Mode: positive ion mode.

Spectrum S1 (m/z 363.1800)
215.1070 = 43 (C14H15O2+ (C6H12O4 lost))
225.1270 = 43 (C16H17O+ (C4H10O5 lost))
229.1223 = 49 (C15H17O2+ (C5H10O4 lost))
243.1375 = 50 (C16H19O2+ (C4H8O4 lost))
257.1172 = 55 (C16H17O3+ (C4H10O3 lost))
257.1533 = 55 (C17H21O2+ (C3H6O4 lost))
285.1123 = 43 (C17H17O4+ (C3H10O2 lost))
285.1484 = 76 (C18H21O3+ (C2H6O3 lost))
299.1640 = 56 (C19H23O3+ (CH2O2 + H2O lost))
303.1590 = 44 (C18H23O4+ (C2H4O2 lost))
317.1748 = 61 (C19H25O4+ (CH2O2 lost))
331.1548 = 45 (C19H23O5+ (CH4O lost))
345.1696 = 77 (C20H25O5+ (H2O lost))
363.1808 = 100 (C20H27O6+ precursor)
-> The ion is C20H27O6+. A better scan would help confirm this. Estimated probability 0.98. Eluted at 7.3 min.

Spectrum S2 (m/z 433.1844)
209.1331 = 8 (C16H17+)
281.1177 = 7 (C18H17O3+ (C5H12O5 lost))
281.1517 = 8
295.1327 = 8 (C19H19O3+ (C4H10O5 lost))
309.1483 = 10 (C20H21O3+ (C3H8O5 lost))
323.1272 = 7 (C20H19O4+ (C3H10O4 lost))
327.1590 = 9 (C20H23O4+ (C3H6O4 lost))
337.1432 = 9 (C21H21O4+ (C2H8O4 lost))
341.1710 = 7
355.1540 = 13 (C21H23O5+ (C2H6O3 lost))
369.1679 = 7
401.1615 = 10
415.1680 = 10
433.1839 = 100 (C23H29O8+ precursor)
-> Tentatively Salvinorin A, COC(=O)C1CC(OC(C)=O)C(=O)C2C1(C)CCC1C(=O)OC(c3ccoc3)CC12C (C23H28O8, [M+H]+). A better scan would help confirm this. Estimated probability 0.55. Eluted at 7.4 min.
Ranked candidates for C23H28O8 [M+H]+: Salvinorin A, COC(=O)C1CC(OC(C)=O)C(=O)C2C1(C)CCC1C(=O)OC(c3ccoc3)CC12C 0.55 | COC(=O)C1=CCC23CCC(C(C)(C=CC=C(C)C(=O)O)OC2=O)C3(C(=O)OC)CC1 0.08 | COC(=O)C1c2ccoc2CC2C1C(OC(C)=O)C1OC3CC(C)(C)C1(O3)C2(C)C=O 0.03 | other 0.34

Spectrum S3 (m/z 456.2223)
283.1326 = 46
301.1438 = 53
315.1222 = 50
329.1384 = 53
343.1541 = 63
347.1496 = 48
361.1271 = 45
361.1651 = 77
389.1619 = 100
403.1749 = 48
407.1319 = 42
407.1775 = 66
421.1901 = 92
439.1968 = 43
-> The ion is C22H34NO9+. Eluted at 7.1 min.

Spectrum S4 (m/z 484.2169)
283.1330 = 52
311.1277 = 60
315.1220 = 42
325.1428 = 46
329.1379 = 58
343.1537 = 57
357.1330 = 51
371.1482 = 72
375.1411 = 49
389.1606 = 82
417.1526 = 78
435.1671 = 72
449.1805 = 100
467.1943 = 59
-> Likely formula C23H30O10 ([M+NH4]+, ion C23H34NO10+). Eluted at 6.9 min.

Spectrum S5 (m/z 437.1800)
239.1078 = 15
253.1228 = 16 (C17H17O2+ (C5H12O7 lost))
257.1168 = 14 (C16H17O3+ (C6H12O6 lost))
271.1333 = 14 (C17H19O3+ (C5H10O6 lost))
299.1272 = 15 (C18H19O4+ (C4H10O5 lost))
313.1435 = 14 (C19H21O4+ (C3H8O5 lost))
327.1219 = 14 (C19H19O5+ (C3H10O4 lost))
341.1383 = 16 (C20H21O5+ (C2H8O4 lost))
341.1753 = 14 (C21H25O4+ (CH4O5 lost))
359.1461 = 17
377.1599 = 14 (C20H25O7+ (C2H4O2 lost))
405.1527 = 16
419.1612 = 15
437.1828 = 100 (C22H29O9+ precursor)
-> Likely formula C22H28O9 ([M+H]+, ion C22H29O9+). Estimated probability 0.90. Eluted at 7.4 min.

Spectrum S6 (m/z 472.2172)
257.1175 = 64 (C16H17O3+)
271.1333 = 56
285.1121 = 53
299.1281 = 68
303.1231 = 52
317.1387 = 75
327.1225 = 52 (C19H19O5+ (C3H15NO5 lost))
345.1333 = 90 (C19H21O6+ (C3H13NO4 lost))
359.1486 = 68 (C20H23O6+ (C2H11NO4 lost))
363.1440 = 70 (C19H23O7+ (C3H11NO3 lost))
377.1587 = 98 (C20H25O7+ (C2H9NO3 lost))
405.1512 = 100
423.1662 = 95 (C21H27O9+ (CH7NO lost))
437.1778 = 96
-> Likely formula C22H30O10 ([M+NH4]+, ion C22H34NO10+). Estimated probability 0.95. Eluted at 7.4 min.

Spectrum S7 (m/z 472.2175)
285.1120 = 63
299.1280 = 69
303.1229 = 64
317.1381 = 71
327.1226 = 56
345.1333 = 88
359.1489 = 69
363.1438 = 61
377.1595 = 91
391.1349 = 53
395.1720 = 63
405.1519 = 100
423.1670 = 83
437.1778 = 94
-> The ion is C22H34NO10+. Eluted at 7.3 min.

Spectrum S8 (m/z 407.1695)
227.1074 = 17 (C15H15O2+ (C6H12O6 lost))
241.1225 = 22 (C16H17O2+ (C5H10O6 lost))
255.1382 = 16 (C17H19O2+ (C4H8O6 lost))
269.1171 = 23 (C17H17O3+ (C4H10O5 lost))
283.1326 = 22 (C18H19O3+ (C3H8O5 lost))
287.1277 = 19 (C17H19O4+ (C4H8O4 lost))
301.1436 = 19 (C18H21O4+ (C3H6O4 lost))
311.1275 = 17 (C19H19O4+ (C2H8O4 lost))
329.1381 = 31 (C19H21O5+ (C2H6O3 lost))
347.1493 = 18 (C19H23O6+ (C2H4O2 lost))
357.1326 = 16 (C20H21O6+ (CH6O2 lost))
375.1419 = 18
389.1542 = 20
407.1686 = 100 (C21H27O8+ precursor)
-> Likely formula C21H26O8 ([M+H]+, ion C21H27O8+). Estimated probability 0.88. Eluted at 7.1 min.

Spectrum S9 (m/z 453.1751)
241.1227 = 23 (C16H17O2+)
255.1384 = 24 (C17H19O2+ (C5H10O8 lost))
269.1182 = 24 (C17H17O3+ (C5H12O7 lost))
283.1338 = 23 (C18H19O3+ (C4H10O7 lost))
297.1136 = 25
297.1498 = 23
301.1450 = 24
315.1243 = 25
329.1395 = 23
357.1313 = 22
357.1716 = 23
375.1405 = 29
421.1472 = 24
453.1762 = 100 (C22H29O10+ precursor)
-> Likely formula C22H28O10 ([M+H]+, ion C22H29O10+). Estimated probability 0.85. Eluted at 6.9 min.

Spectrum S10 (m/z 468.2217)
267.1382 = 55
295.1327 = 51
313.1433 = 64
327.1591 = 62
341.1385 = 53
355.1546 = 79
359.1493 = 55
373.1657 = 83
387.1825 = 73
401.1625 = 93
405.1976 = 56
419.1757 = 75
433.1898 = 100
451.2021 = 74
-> Likely formula C23H30O9 ([M+NH4]+, ion C23H34NO9+). Eluted at 7.0 min.

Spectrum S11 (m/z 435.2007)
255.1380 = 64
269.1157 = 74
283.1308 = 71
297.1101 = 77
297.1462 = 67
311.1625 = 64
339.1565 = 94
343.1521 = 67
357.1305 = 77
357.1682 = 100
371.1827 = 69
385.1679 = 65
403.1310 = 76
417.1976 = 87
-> The ion is C23H31O8+. A better scan would help confirm this. Eluted at 7.1 min.

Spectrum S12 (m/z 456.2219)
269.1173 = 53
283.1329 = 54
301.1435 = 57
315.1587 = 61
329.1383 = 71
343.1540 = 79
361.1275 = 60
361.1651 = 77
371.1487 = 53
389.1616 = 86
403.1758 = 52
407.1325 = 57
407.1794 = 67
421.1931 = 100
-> The ion is C22H34NO9+. Eluted at 7.0 min.

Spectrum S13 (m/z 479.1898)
105.0698 = 10 (C8H9+)
253.1221 = 10 (C17H17O2+)
295.1324 = 10 (C19H19O3+ (C5H12O7 lost))
313.1437 = 10 (C19H21O4+ (C5H10O6 lost))
323.1278 = 11
337.1435 = 10 (C21H21O4+ (C3H10O6 lost))
341.1379 = 10 (C20H21O5+ (C4H10O5 lost))
355.1533 = 12 (C21H23O5+ (C3H8O5 lost))
369.1299 = 10
383.1460 = 11
401.1577 = 15
447.1718 = 14
461.1729 = 10
479.1906 = 100 (C24H31O10+ precursor)
-> Best ion formula, uncertain: C24H31O10+. A better scan would help confirm this. Estimated probability 0.77. Eluted at 6.9 min.

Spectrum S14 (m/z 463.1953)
83.0493 = 11 (C5H7O+)
157.1012 = 11 (C12H13+)
279.1376 = 13 (C19H19O2+ (C5H12O7 lost))
283.1332 = 12 (C18H19O3+ (C6H12O6 lost))
325.1434 = 12 (C20H21O4+ (C4H10O5 lost))
339.1588 = 14 (C21H23O4+ (C3H8O5 lost))
357.1699 = 11 (C21H25O5+ (C3H6O4 lost))
367.1537 = 11 (C22H23O5+ (C2H8O4 lost))
371.1458 = 11
385.1642 = 13 (C22H25O6+ (C2H6O3 lost))
413.1581 = 11 (C23H25O7+ (CH6O2 lost))
431.1802 = 13
445.1805 = 20
463.1982 = 100 (C24H31O9+ precursor)
-> Best ion formula, uncertain: C24H31O9+. Estimated probability 0.68. Eluted at 7.4 min.
Ranked candidates for C24H30O9 [M+H]+: COC(=O)C1CC(OC(C)=O)C(=O)C2C1(C)CCC1C(=O)OC(C(O)c3ccco3)CC12C 0.29 | COC(=O)C1CC(OC(C)=O)C(=O)C2C1(C)CCC1C(=O)OC(c3ccoc3CO)CC12C 0.20 | other 0.51

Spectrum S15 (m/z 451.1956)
211.1122 = 59 (C15H15O+)
225.1278 = 63 (C16H17O+)
267.1379 = 76 (C18H19O2+ (C5H12O7 lost))
281.1168 = 67
295.1325 = 65
313.1429 = 78 (C19H21O4+ (C4H10O5 lost))
327.1592 = 72 (C20H23O4+ (C3H8O5 lost))
341.1387 = 81 (C20H21O5+ (C3H10O4 lost))
355.1540 = 89 (C21H23O5+ (C2H8O4 lost))
359.1496 = 73 (C20H23O6+ (C3H8O3 lost))
373.1651 = 100 (C21H25O6+ (C2H6O3 lost))
401.1620 = 72
419.1774 = 63
433.1873 = 66
-> Likely formula C23H30O9 ([M+H]+, ion C23H31O9+). Estimated probability 0.88. Eluted at 6.9 min.

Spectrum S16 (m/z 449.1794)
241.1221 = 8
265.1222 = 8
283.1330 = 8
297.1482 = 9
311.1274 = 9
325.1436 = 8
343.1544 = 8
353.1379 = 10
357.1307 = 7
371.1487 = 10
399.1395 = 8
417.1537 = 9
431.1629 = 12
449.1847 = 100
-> Probably not a sample metabolite as such: calcium adduct ion, CaC17H33N2O9+. Estimated probability 0.52. Eluted at 6.9 min.

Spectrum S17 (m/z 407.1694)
227.1068 = 18 (C15H15O2+ (C6H12O6 lost))
241.1223 = 20 (C16H17O2+ (C5H10O6 lost))
255.1378 = 18 (C17H19O2+ (C4H8O6 lost))
269.1173 = 23 (C17H17O3+ (C4H10O5 lost))
269.1535 = 15 (C18H21O2+ (C3H6O6 lost))
287.1276 = 17 (C17H19O4+ (C4H8O4 lost))
301.1435 = 18 (C18H21O4+ (C3H6O4 lost))
311.1279 = 16 (C19H19O4+ (C2H8O4 lost))
315.1225 = 16 (C18H19O5+ (C3H8O3 lost))
329.1379 = 23 (C19H21O5+ (C2H6O3 lost))
347.1487 = 16 (C19H23O6+ (C2H4O2 lost))
375.1443 = 18 (C20H23O7+ (CH4O lost))
389.1535 = 16
407.1682 = 100 (C21H27O8+ precursor)
-> Likely formula C21H26O8 ([M+H]+, ion C21H27O8+). Estimated probability 0.88. Eluted at 7.3 min.

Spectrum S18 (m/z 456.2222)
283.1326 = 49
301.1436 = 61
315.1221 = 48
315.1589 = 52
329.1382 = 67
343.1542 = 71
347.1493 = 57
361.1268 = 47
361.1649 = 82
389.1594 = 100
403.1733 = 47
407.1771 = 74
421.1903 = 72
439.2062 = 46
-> The ion is C22H34NO9+. Eluted at 7.2 min.

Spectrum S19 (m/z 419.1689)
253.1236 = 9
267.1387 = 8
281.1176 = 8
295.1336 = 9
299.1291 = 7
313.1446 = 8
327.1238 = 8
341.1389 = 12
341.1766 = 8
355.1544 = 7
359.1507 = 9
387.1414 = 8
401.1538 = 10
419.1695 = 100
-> Best ion formula, uncertain: C22H27O8+. A better scan would help confirm this. Eluted at 6.9 min.

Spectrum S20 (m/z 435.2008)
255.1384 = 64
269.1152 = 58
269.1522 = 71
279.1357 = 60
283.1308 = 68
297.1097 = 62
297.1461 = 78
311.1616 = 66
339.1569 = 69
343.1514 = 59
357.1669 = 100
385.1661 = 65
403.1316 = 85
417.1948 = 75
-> The ion is C23H31O8+. A better scan would help confirm this. Eluted at 7.3 min.

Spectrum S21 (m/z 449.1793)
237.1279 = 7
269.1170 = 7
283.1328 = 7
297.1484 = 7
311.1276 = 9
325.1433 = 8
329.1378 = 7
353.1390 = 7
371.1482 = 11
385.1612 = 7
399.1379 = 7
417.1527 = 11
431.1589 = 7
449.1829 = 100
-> Reads as metal adduct ion. Estimated probability 0.62. Eluted at 7.0 min.

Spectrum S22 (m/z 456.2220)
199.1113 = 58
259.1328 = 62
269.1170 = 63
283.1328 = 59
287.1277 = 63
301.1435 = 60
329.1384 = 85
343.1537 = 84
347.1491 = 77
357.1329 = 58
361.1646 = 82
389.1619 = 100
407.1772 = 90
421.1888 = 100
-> Likely formula C22H30O9 ([M+NH4]+, ion C22H34NO9+). Eluted at 7.3 min.

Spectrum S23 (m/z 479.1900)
107.0853 = 10 (C8H11+)
109.0647 = 9 (C7H9O+)
229.1223 = 10 (C15H17O2+)
281.1170 = 9 (C18H17O3+ (C6H14O7 lost))
295.1330 = 9 (C19H19O3+ (C5H12O7 lost))
313.1436 = 10 (C19H21O4+ (C5H10O6 lost))
341.1386 = 12 (C20H21O5+ (C4H10O5 lost))
355.1539 = 9 (C21H23O5+ (C3H8O5 lost))
383.1435 = 9
383.1907 = 9
401.1568 = 14
447.1642 = 10 (C23H27O9+ (CH4O lost))
461.1697 = 9
479.1895 = 100 (C24H31O10+ precursor)
-> Best ion formula, uncertain: C24H31O10+. A better scan would help confirm this. Estimated probability 0.76. Eluted at 7.4 min.

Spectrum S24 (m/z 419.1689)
239.1071 = 8 (C16H15O2+ (C6H12O6 lost))
253.1224 = 8 (C17H17O2+ (C5H10O6 lost))
267.1383 = 7 (C18H19O2+ (C4H8O6 lost))
281.1176 = 8 (C18H17O3+ (C4H10O5 lost))
281.1539 = 8 (C19H21O2+ (C3H6O6 lost))
295.1337 = 9 (C19H19O3+ (C3H8O5 lost))
299.1279 = 8 (C18H19O4+ (C4H8O4 lost))
313.1438 = 10 (C19H21O4+ (C3H6O4 lost))
341.1385 = 11 (C20H21O5+ (C2H6O3 lost))
341.1764 = 9
359.1494 = 9 (C20H23O6+ (C2H4O2 lost))
387.1395 = 8
401.2016 = 9
419.1687 = 100 (C22H27O8+ precursor)
-> Best ion formula, uncertain: C22H27O8+. A better scan would help confirm this. Estimated probability 0.85. Eluted at 7.3 min.

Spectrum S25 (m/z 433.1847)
239.1067 = 10 (C16H15O2+ (C7H14O6 lost))
253.1233 = 9 (C17H17O2+ (C6H12O6 lost))
267.1382 = 8 (C18H19O2+ (C5H10O6 lost))
295.1320 = 10 (C19H19O3+ (C4H10O5 lost))
309.1483 = 11 (C20H21O3+ (C3H8O5 lost))
327.1591 = 12 (C20H23O4+ (C3H6O4 lost))
337.1429 = 12 (C21H21O4+ (C2H8O4 lost))
355.1541 = 13 (C21H23O5+ (C2H6O3 lost))
369.1688 = 9 (C22H25O5+ (CH2O2 + H2O lost))
373.1646 = 10 (C21H25O6+ (C2H4O2 lost))
383.1464 = 10
401.1619 = 12
415.1741 = 17 (C23H27O7+ (H2O lost))
433.1854 = 100 (C23H29O8+ precursor)
-> Likely formula C23H28O8 ([M+H]+, ion C23H29O8+). A better scan would help confirm this. Estimated probability 0.77. Eluted at 7.1 min.
Ranked candidates for C23H28O8 [M+H]+: Salvinorin A, COC(=O)C1CC(OC(C)=O)C(=O)C2C1(C)CCC1C(=O)OC(c3ccoc3)CC12C 0.14 | COC(=O)C1=CCC23CCC(C(C)(C=CC=C(C)C(=O)O)OC2=O)C3(C(=O)OC)CC1 0.09 | COC(=O)C1C(=O)OC2(C=C(C)C(C)=O)C1(C)CC1OC(=O)C23CCC(=O)C(C)(C)C13 (in silico) 0.03 | other 0.74

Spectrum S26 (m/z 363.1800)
197.1326 = 40 (C15H17+ (C5H10O6 lost))
215.1065 = 43 (C14H15O2+ (C6H12O4 lost))
229.1224 = 47 (C15H17O2+ (C5H10O4 lost))
243.1016 = 41 (C15H15O3+ (C5H12O3 lost))
243.1379 = 45 (C16H19O2+ (C4H8O4 lost))
257.1174 = 54 (C16H17O3+ (C4H10O3 lost))
257.1538 = 52 (C17H21O2+ (C3H6O4 lost))
271.1331 = 45 (C17H19O3+ (C3H8O3 lost))
285.1483 = 71 (C18H21O3+ (C2H6O3 lost))
299.1644 = 60 (C19H23O3+ (CH2O2 + H2O lost))
313.1436 = 42 (C19H21O4+ (CH6O2 lost))
317.1751 = 51 (C19H25O4+ (CH2O2 lost))
345.1696 = 78 (C20H25O5+ (H2O lost))
363.1806 = 100 (C20H27O6+ precursor)
-> The ion is C20H27O6+. A better scan would help confirm this. Estimated probability 0.98. Eluted at 7.0 min.

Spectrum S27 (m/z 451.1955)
253.1225 = 23 (C17H17O2+ (C6H14O7 lost))
267.1381 = 27 (C18H19O2+ (C5H12O7 lost))
281.1170 = 20
295.1332 = 32
313.1432 = 30 (C19H21O4+ (C4H10O5 lost))
327.1588 = 27 (C20H23O4+ (C3H8O5 lost))
341.1382 = 22 (C20H21O5+ (C3H10O4 lost))
355.1540 = 23 (C21H23O5+ (C2H8O4 lost))
359.1487 = 19 (C20H23O6+ (C3H8O3 lost))
373.1646 = 31 (C21H25O6+ (C2H6O3 lost))
401.1595 = 20 (C22H25O7+ (CH6O2 lost))
419.1748 = 20
433.1828 = 22
451.1983 = 100 (C23H31O9+ precursor)
-> Likely formula C23H30O9 ([M+H]+, ion C23H31O9+). Estimated probability 0.83. Eluted at 7.4 min.

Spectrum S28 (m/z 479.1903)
173.0968 = 11 (C12H13O+)
239.1065 = 10 (C16H15O2+)
267.1015 = 10 (C17H15O3+)
281.1172 = 11 (C18H17O3+ (C6H14O7 lost))
295.1331 = 13 (C19H19O3+ (C5H12O7 lost))
309.1119 = 10
323.1273 = 11
341.1387 = 10 (C20H21O5+ (C4H10O5 lost))
355.1537 = 10 (C21H23O5+ (C3H8O5 lost))
369.1747 = 10
387.1417 = 10
401.1558 = 11
461.1757 = 10
479.1910 = 100 (C24H31O10+ precursor)
-> Best ion formula, uncertain: C24H31O10+. Estimated probability 0.81. Eluted at 7.0 min.

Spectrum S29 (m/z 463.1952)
107.0855 = 11 (C8H11+)
119.0855 = 11 (C9H11+)
279.1385 = 10 (C19H19O2+ (C5H12O7 lost))
297.1487 = 11 (C19H21O3+ (C5H10O6 lost))
307.1322 = 9
311.1263 = 9
325.1438 = 14 (C20H21O4+ (C4H10O5 lost))
339.1589 = 14 (C21H23O4+ (C3H8O5 lost))
353.1357 = 10
385.1638 = 14 (C22H25O6+ (C2H6O3 lost))
413.1579 = 10
431.1777 = 13
445.1823 = 13
463.1975 = 100 (C24H31O9+ precursor)
-> Best ion formula, uncertain: C24H31O9+. Estimated probability 0.59. Eluted at 7.3 min.
Ranked candidates for C24H30O9 [M+H]+: COC(=O)C1CC(OC(C)=O)C(=O)C2C1(C)CCC1C(=O)OC(C(O)c3ccco3)CC12C 0.29 | COC(=O)C1CC(OC(C)=O)C(=O)C2C1(C)CCC1C(=O)OC(c3ccoc3CO)CC12C 0.18 | other 0.53

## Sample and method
Source given for the study: environmental samples
Mass spectrometer: Q Exactive
Study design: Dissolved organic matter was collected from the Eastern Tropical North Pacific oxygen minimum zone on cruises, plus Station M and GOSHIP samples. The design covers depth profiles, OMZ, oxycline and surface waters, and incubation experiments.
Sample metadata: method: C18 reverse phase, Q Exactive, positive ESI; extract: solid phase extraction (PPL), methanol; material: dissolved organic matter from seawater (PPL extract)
Study: Lab ETNP 2017 and 2018
